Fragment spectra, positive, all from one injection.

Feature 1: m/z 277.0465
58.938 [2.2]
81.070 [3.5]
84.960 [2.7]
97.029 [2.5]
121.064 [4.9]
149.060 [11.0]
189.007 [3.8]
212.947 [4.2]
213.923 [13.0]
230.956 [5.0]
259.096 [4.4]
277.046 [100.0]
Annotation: Reads as inorganic or metal-containing ion. A better scan would help confirm this. Confidence 0.78. Retention time: 3.6 min.

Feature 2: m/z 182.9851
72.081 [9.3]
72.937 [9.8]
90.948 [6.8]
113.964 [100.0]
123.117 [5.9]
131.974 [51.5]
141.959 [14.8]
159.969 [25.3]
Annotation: Reads as inorganic or metal-containing ion. Confidence 0.80. Retention time: 3.7 min.

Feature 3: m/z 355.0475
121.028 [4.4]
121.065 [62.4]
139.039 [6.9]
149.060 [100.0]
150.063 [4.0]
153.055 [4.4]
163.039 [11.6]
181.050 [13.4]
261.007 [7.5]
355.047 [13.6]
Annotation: Ranked ion formulas (unconfirmed): C15H15O8S+, score 0.84; C18H12ClN2O4+, score 0.09. The first would be C15H14O8S as [M+H]+. Under C15H15O8S+: peaks explained: 261.007 C9H9O7S+, 181.050 C9H9O4+, 163.039 C9H7O3+, 153.055 C8H9O3+, 149.060 C9H9O2+, 139.039 C7H7O3+, 121.065 C8H9O+, 121.028 C7H5O2+. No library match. Retention time: 3.7 min.

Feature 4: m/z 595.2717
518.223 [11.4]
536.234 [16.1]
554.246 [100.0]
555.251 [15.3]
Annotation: Ion formula probably C26H47N2O9S2+. This ion alone may not settle the call. Confidence 0.55. Retention time: 3.7 min.
Peak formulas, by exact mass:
- 518.223 = C24H40NO7S2+ (loss of C2H7NO2)
- 536.234 = C24H42NO8S2+ (loss of C2H5NO)
- 554.246 = C24H44NO9S2+ (loss of C2H3N)

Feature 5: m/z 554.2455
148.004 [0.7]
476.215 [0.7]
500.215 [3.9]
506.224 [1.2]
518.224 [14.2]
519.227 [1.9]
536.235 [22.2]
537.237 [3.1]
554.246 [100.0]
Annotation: Mass differences fit H2O to 536.235, 2 H2O to 518.224, 3 H2O to 500.215. No formula scored well. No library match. Retention time: 3.7 min.

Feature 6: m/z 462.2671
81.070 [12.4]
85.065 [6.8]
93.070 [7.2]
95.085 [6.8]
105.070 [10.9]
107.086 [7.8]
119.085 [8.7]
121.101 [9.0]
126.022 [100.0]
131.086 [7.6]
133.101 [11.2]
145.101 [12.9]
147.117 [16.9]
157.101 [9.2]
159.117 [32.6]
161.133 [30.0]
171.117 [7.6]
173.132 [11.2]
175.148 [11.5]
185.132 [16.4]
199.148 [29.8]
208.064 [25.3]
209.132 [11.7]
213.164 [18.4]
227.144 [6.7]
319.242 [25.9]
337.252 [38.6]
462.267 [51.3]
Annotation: Ion formula probably C26H40NO4S+. May be an in-source fragment. Confidence 0.64. Retention time: 3.7 min.
Peak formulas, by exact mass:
- 81.070 = C6H9+
- 85.065 = C5H9O+
- 93.070 = C7H9+
- 95.085 = C7H11+
- 105.070 = C8H9+
- 107.086 = C8H11+
- 119.085 = C9H11+
- 121.101 = C9H13+
- 126.022 = C2H8NO3S+
- 131.086 = C10H11+
- 133.101 = C10H13+
- 145.101 = C11H13+
- 147.117 = C11H15+
- 157.101 = C12H13+
- 159.117 = C12H15+
- 161.133 = C12H17+
- 171.117 = C13H15+
- 173.132 = C13H17+
- 175.148 = C13H19+
- 185.132 = C14H17+
- 199.148 = C15H19+
- 208.064 = C7H14NO4S+
- 209.132 = C16H17+
- 213.164 = C16H21+
- 227.144 = C16H19O+
- 319.242 = C24H31+
- 337.252 = C24H33O+
- 462.267 = C26H40NO4S+ precursor

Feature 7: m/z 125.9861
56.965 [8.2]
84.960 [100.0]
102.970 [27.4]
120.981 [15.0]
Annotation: Reads as calcium adduct ion (CaC3H4NO2+). Confidence 0.65. Retention time: 3.7 min.

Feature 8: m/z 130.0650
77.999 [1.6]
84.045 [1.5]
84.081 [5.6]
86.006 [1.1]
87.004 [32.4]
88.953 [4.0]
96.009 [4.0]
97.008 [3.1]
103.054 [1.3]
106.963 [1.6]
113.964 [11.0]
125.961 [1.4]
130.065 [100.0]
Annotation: Ion formula probably C9H8N+. May be an in-source fragment. Retention time: 3.7 min.

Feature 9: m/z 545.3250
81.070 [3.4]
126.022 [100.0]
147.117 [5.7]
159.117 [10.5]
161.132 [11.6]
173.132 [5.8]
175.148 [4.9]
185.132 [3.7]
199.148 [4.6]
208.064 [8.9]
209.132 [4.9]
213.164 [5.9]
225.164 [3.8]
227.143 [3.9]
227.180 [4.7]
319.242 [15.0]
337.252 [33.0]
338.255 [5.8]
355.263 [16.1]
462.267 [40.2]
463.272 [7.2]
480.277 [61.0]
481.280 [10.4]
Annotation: Ion formula probably C27H49N2O7S+. Confidence 0.55. Retention time: 3.7 min.
Peak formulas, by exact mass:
- 126.022 = C2H8NO3S+
- 147.117 = C11H15+
- 159.117 = C12H15+
- 161.132 = C12H17+
- 173.132 = C13H17+
- 175.148 = C13H19+
- 199.148 = C15H19+
- 208.064 = C7H14NO4S+
- 213.164 = C16H21+
- 227.180 = C17H23+
- 355.263 = C24H35O2+
- 462.267 = C26H40NO4S+ (loss of CH9NO3)
- 480.277 = C26H42NO5S+ (loss of CH7NO2)

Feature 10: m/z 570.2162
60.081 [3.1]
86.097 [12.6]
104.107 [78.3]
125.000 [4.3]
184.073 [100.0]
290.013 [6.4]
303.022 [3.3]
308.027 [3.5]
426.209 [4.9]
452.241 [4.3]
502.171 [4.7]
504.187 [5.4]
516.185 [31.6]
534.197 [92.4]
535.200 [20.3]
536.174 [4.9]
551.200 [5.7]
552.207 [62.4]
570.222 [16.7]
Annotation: Mass differences fit H2O to 552.207, 3 H2O to 516.185. Small ions: 104.107 C5H14NO+, 86.097 C5H12N+. Possible markers: 104.107 (choline). No formula scored well. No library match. Retention time: 3.7 min.

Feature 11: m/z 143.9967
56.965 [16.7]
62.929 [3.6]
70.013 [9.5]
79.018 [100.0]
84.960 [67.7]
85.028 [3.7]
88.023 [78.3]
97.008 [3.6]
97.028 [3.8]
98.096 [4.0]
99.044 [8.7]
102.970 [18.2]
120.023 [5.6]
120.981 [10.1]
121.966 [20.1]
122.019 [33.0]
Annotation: Reads as inorganic or metal-containing ion. A better scan would help confirm this. Confidence 0.78. Retention time: 3.7 min.

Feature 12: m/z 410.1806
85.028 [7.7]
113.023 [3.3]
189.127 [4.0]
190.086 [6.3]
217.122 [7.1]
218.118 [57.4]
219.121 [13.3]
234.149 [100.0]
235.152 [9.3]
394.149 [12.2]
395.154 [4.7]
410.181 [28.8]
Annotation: Ion C20H28NO8+, likely [M+H]+ of C20H27NO8; structure open. Confidence 0.73. Retention time: 3.7 min.
Peak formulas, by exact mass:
- 85.028 = C4H5O2+
- 190.086 = C11H12NO2+
- 217.122 = C14H17O2+
- 218.118 = C13H16NO2+
- 234.149 = C14H20NO2+
- 394.149 = C19H24NO8+ (loss of CH4)
- 410.181 = C20H28NO8+ precursor

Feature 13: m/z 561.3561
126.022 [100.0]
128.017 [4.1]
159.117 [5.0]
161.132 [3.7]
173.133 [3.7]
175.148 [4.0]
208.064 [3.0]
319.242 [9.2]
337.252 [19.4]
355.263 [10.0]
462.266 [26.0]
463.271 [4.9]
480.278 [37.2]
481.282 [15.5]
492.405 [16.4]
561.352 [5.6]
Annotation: Ion formula probably C28H53N2O7S+. Likely class: Steroids and steroid derivatives. Confidence 0.68. Retention time: 3.8 min.
Structure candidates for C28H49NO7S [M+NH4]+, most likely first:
- CCC1C(O)C2C3CCC(C(C)CCC(=O)NCCS(=O)(=O)O)C3(C)CC(O)C2C2(C)CCC(O)CC12, p=10%
- COC1(OC)CCC2(C)C(CC(O)C3C2CCC2(C)C(C(C)CCC(=O)NCCS(=O)(=O)O)CCC32)C1 (in silico), p=6%
- other, p=84%
Peak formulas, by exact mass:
- 126.022 = C2H8NO3S+
- 128.017 = C5H6NOS+
- 159.117 = C12H15+
- 175.148 = C13H19+
- 319.242 = C16H35N2O2S+
- 337.252 = C16H37N2O3S+
- 462.266 = C26H40NO4S+ (loss of C2H13NO3)
- 480.278 = C26H42NO5S+ (loss of C2H11NO2)
- 561.352 = C28H53N2O7S+ precursor

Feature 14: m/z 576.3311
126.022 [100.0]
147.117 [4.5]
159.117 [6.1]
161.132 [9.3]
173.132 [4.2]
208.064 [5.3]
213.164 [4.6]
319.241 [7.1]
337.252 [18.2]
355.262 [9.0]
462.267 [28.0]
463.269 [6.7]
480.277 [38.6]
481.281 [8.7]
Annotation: Small ions: 161.132 C12H17+, 159.117 C12H15+. No formula scored well. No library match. Retention time: 3.8 min.

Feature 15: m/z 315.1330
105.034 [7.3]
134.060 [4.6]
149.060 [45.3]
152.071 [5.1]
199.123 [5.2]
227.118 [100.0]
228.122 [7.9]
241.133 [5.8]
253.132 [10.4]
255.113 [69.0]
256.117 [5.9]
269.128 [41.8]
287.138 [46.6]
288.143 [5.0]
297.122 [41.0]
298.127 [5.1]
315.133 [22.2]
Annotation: Ion C17H19N2O4+, likely [M+H]+ of C17H18N2O4; structure open. Confidence 0.84. Retention time: 3.8 min.
Structure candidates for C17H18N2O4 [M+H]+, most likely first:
- C=CC1=C(C)C(=O)NC1=Cc1[nH]c(C=O)c(CCC(=O)O)c1C, p=20%
- C=CC1=C(C)C(=Cc2[nH]c(C=O)c(CCC(=O)O)c2C)NC1=O, p=9%
- other, p=71%
Peak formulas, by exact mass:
- 105.034 = C7H5O+
- 134.060 = C8H8NO+
- 149.060 = C9H9O2+
- 152.071 = C8H10NO2+
- 199.123 = C13H15N2+
- 227.118 = C14H15N2O+ (loss of C3H4O3)
- 241.133 = C15H17N2O+ (loss of C2H2O3)
- 255.113 = C15H15N2O2+ (loss of C2H4O2)
- 269.128 = C16H17N2O2+ (loss of CH2O2)
- 287.138 = C16H19N2O3+ (loss of CO)
- 315.133 = C17H19N2O4+ precursor
